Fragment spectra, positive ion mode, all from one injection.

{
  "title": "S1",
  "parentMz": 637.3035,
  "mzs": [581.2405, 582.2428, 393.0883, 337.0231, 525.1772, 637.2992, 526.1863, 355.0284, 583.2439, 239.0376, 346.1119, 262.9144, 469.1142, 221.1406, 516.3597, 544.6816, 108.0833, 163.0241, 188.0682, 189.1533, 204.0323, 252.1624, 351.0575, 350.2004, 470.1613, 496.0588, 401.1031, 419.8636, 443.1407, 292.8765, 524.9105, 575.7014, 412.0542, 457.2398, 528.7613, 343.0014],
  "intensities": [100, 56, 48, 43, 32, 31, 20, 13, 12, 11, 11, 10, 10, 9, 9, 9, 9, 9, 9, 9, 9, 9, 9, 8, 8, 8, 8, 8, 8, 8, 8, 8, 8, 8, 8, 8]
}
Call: Tentative composition C23H46N6NaO13+. A better scan would help confirm this. Estimated probability 0.75. RT = 706 s.
Chance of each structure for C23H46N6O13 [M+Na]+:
- Neomycin, NCC1OC(OC2C(CO)OC(OC3C(O)C(N)CC(N)C3OC3OC(CN)C(O)C(O)C3N)C2O)C(N)C(O)C1O: 0.17
- other: 0.83
Peak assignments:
- 637.2992 C23H46N6NaO13+ (precursor)
- 581.2405 C19H38N6NaO13+ (C4H8 lost)
- 525.1772 C15H30N6NaO13+
- 469.1142 C11H22N6NaO13+
- 412.0542 C8H15N5NaO13+
- 188.0682 C9H11NNaO2+

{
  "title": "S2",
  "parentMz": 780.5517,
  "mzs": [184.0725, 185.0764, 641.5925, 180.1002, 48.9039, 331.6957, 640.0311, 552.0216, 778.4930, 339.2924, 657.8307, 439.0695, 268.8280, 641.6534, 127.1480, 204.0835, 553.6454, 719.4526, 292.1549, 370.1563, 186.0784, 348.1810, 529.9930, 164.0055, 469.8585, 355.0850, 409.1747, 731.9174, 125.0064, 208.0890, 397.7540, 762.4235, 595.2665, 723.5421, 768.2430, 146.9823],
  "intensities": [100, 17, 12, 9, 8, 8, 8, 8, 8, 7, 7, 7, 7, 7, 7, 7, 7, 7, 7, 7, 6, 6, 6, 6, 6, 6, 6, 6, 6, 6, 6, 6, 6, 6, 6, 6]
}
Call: C44H79NO8P+; most likely C44H78NO8P as [M+H]+. No structure assigned. Likely class: Glycerophospholipids. Estimated probability 0.87. RT = 787 s.
Peak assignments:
- 409.1747 C21H30O6P+
- 348.1810 C19H26NO5+
- 292.1549 C16H22NO4+
- 184.0725 C5H15NO4P+
- 180.1002 C10H14NO2+
- 127.1480 C9H19+

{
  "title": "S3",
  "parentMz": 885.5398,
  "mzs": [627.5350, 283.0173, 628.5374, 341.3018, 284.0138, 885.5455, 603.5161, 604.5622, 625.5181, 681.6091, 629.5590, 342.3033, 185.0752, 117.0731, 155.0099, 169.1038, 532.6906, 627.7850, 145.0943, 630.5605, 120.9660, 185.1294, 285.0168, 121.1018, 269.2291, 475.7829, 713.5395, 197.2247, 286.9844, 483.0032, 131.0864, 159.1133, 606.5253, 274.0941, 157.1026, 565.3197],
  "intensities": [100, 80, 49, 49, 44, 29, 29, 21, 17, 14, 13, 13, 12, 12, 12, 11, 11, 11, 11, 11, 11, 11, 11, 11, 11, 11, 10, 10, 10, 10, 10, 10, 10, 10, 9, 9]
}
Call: Tentatively the lipid PI 36:2 (C45H83O13P, [M+Na]+). Another ion of the same compound would help confirm this. Estimated probability 0.64. RT = 756 s.
Peak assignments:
- 885.5455 C45H83NaO13P+ (precursor)
- 630.5605 C41H74O4+•
- 341.3018 C21H41O3+
- 283.0173 C6H13NaO9P+
- 197.2247 C14H29+
- 121.1018 C9H13+

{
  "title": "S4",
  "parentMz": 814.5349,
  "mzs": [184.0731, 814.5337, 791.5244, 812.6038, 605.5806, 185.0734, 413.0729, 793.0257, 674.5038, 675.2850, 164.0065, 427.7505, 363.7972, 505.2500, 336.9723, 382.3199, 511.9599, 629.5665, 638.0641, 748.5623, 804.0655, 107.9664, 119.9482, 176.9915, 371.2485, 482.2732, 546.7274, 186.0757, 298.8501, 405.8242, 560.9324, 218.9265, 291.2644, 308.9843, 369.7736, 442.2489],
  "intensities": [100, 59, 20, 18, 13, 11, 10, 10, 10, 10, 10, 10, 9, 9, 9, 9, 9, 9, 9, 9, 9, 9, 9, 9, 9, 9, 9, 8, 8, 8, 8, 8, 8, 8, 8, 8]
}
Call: Tentative composition C47H77NO8P+. A better scan would help confirm this. Estimated probability 0.78. RT = 812 s.
Peak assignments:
- 814.5337 C47H77NO8P+ (precursor)
- 629.5665 C45H73O+
- 184.0731 C5H15NO4P+

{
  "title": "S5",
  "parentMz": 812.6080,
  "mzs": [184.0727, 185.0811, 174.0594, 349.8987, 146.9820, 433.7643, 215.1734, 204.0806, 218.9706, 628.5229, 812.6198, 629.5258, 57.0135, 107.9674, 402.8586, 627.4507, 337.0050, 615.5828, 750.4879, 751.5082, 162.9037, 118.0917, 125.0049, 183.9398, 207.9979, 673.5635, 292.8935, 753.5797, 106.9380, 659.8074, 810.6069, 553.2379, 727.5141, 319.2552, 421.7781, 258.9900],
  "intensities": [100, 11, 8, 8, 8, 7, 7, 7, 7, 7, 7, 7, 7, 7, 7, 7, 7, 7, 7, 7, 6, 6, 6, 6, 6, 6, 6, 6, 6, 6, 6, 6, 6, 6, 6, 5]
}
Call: C46H87NO8P+; most likely C46H86NO8P as [M+H]+. No structure assigned. A better scan would help confirm this. Estimated probability 0.84. RT = 789 s.
Peak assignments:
- 812.6198 C46H87NO8P+ (precursor)
- 753.5797 C44H82O7P+ (C2H5NO lost)
- 204.0806 C15H10N+
- 185.0811 C9H13O4+
- 184.0727 C5H15NO4P+

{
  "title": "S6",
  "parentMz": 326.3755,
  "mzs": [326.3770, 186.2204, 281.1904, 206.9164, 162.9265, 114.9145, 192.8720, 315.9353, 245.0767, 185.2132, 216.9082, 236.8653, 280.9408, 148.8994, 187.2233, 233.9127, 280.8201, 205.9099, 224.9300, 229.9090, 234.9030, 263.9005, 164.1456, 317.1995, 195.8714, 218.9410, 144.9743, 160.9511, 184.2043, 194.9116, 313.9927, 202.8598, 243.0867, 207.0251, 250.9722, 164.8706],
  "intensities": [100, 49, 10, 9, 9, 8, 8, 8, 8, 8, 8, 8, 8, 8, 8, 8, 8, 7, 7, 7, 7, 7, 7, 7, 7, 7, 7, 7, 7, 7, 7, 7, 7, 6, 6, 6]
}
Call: Tentative composition C22H48N+. A better scan would help confirm this. RT = 673 s

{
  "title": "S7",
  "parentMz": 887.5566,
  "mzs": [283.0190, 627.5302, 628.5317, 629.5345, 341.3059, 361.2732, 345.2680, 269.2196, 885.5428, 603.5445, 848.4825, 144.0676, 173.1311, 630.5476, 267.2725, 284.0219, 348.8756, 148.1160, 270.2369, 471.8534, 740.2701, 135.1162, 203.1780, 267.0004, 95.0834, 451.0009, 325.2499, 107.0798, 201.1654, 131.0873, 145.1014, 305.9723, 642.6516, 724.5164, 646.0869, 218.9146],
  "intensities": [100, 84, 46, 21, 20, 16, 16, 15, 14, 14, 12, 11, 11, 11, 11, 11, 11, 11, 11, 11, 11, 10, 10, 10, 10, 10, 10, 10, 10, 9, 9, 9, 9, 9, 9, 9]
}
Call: Tentatively the lipid PI 36:1 (C45H85O13P, [M+Na]+). Estimated probability 0.58. RT = 778 s.
Peak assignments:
- 361.2732 C23H37O3+
- 341.3059 C21H41O3+
- 203.1780 C15H23+
- 173.1311 C13H17+
- 145.1014 C11H13+
- 135.1162 C10H15+

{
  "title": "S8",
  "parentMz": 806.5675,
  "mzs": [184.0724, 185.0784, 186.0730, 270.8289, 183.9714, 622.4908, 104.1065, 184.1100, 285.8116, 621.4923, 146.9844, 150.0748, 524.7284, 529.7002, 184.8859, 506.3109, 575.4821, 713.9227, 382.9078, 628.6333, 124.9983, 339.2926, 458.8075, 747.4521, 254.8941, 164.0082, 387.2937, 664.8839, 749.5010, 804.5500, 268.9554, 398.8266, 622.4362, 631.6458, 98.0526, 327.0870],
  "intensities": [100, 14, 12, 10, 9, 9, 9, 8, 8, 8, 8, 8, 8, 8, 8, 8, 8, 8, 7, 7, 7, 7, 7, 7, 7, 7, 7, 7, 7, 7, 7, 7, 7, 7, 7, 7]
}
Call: Likely the lipid PC 38:6 (C46H80NO8P, [M+H]+). Estimated probability 0.76. RT = 800 s.
Peak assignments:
- 184.0724 C5H15NO4P+
- 150.0748 C5H12NO4+
- 146.9844 C4H4O4P+
- 124.9983 C2H6O4P+
- 104.1065 C5H14NO+

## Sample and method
Organism or sample type: Mus musculus
Mass spectrometer: maXis
Preparation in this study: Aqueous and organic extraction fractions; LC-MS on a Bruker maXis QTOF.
Extract: aqueous
Project: Mouse dataset
Tags: Mouse
